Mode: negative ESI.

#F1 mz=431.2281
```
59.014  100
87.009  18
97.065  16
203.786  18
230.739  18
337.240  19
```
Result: Ion formula C21H35O9-; adduct and structure open. A better scan would help confirm this. The spectrum may be mixed. RT 19.7 min. Energy setting: 30.
Assigned peaks: m/z 59.014 C2H3O2- | m/z 87.009 C3H3O3- | m/z 97.065 C6H9O-

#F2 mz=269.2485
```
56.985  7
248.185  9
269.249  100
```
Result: Tentative composition C17H33O2-. A better scan would help confirm this. The spectrum may be mixed. RT 19.7 min. Energy setting: 30.

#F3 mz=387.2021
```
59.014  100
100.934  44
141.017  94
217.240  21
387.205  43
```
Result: Tentative composition C19H31O8-. A better scan would help confirm this. Some main peaks are unassigned, so the spectrum may be mixed. The spectrum may be mixed. RT 19.7 min. Energy setting: 30.

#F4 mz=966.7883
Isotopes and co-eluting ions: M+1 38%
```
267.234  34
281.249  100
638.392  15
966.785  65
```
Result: C57H109NO8P-; most likely C57H110NO8P as [M-H]-. No structure assigned. RT 19.7 min. Energy setting: 30.
Assigned peaks: m/z 281.249 C18H33O2- | m/z 966.785 C57H109NO8P- (precursor)
Ranked candidates for C57H110NO8P [M-H]-: CCCCCCCCC=CCCCCCCCC(=O)OC(COC=CCCCCCCCCCCCCCCCC)COP(=O)(O)OCCNC(=O)CCCCCCCCCCCCCCC (9%) | CCCCCCCCCCCC=CCCCCC(=O)OC(COC=CCCCCCCCCCCCCCCCCCCCCCCCCCC)COP(=O)(O)OCCNC(=O)CCCCC (3%) | none of these (88%)

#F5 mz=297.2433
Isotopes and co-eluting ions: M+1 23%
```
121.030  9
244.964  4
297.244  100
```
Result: Tentative composition C18H33O3-. A better scan would help confirm this. RT 19.7 min. Energy setting: 30.

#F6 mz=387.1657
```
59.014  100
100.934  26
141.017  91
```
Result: Tentative composition C18H27O9-. A better scan would help confirm this. The spectrum may be mixed. RT 19.7 min. Energy setting: 30.

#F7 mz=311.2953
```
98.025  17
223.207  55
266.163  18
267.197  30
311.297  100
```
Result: Tentative composition C20H39O2-. The spectrum may be mixed. RT 19.7 min. Energy setting: 30.

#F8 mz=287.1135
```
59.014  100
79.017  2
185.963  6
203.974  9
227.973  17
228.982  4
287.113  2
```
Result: Tentative composition C13H19O7-. This ion alone may not settle the call. The spectrum may be mixed. RT 19.7 min. Energy setting: 30.
Assigned peaks: m/z 59.014 C2H3O2- | m/z 287.113 C13H19O7- (precursor)

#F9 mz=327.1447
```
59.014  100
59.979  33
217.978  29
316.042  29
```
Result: Tentative composition C16H23O7-. The spectrum may be mixed. RT 19.7 min. Energy setting: 30.
Assigned peaks: m/z 59.014 C2H3O2-

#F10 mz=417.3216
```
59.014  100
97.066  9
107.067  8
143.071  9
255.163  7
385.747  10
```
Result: Tentative composition C23H45O6-. The spectrum may be mixed. RT 19.7 min. Energy setting: 30.
Assigned peaks: m/z 59.014 C2H3O2- | m/z 97.066 C6H9O- | m/z 143.071 C7H11O3-

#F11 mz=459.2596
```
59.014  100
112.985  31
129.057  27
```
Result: Tentative composition C23H39O9-. A better scan would help confirm this. The spectrum may be mixed. RT 19.7 min. Energy setting: 30.
Assigned peaks: m/z 59.014 C2H3O2- | m/z 129.057 C6H9O3-

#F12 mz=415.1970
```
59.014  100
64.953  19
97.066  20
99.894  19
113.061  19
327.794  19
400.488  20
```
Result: Tentative composition C20H31O9-. A better scan would help confirm this. The spectrum may be mixed. RT 19.7 min. Energy setting: 30.
Assigned peaks: m/z 59.014 C2H3O2- | m/z 97.066 C6H9O- | m/z 113.061 C6H9O2-

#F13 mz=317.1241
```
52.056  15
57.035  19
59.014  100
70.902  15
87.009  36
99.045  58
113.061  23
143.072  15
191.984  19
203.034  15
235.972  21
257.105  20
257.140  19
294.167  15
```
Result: Tentative composition C14H21O8-. The spectrum may be mixed. RT 19.7 min. Energy setting: 30.
Assigned peaks: m/z 57.035 C3H5O- | m/z 59.014 C2H3O2- | m/z 87.009 C3H3O3- | m/z 99.045 C5H7O2- | m/z 113.061 C6H9O2- | m/z 143.072 C7H11O3-

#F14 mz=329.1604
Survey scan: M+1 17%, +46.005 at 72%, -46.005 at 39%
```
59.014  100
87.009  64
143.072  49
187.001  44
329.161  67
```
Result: Ion formula C16H25O7-; adduct and structure open. A better scan would help confirm this. RT 19.7 min. Energy setting: 30.
Assigned peaks: m/z 59.014 C2H3O2- | m/z 87.009 C3H3O3- | m/z 143.072 C7H11O3- | m/z 329.161 C16H25O7- (precursor)

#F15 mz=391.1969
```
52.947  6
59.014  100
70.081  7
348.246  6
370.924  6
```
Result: Tentative composition C18H31O9-. The spectrum may be mixed. RT 19.7 min. Energy setting: 30.
Assigned peaks: m/z 59.014 C2H3O2-

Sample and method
Sample origin: Caenorhabditis elegans
MS platform: Thermo Orbitrap ID-X Tribrid
Sample: material: whole worms (day 1 adults); time: day 1 adult; genotype: osm-8(dr170) ptr-23(dr180) double mutant; medium: NGM plates with OP50, 51 mM NaCl; method: negative mode lipidomics, C18; sample source: C.Elegans tissue
Dataset: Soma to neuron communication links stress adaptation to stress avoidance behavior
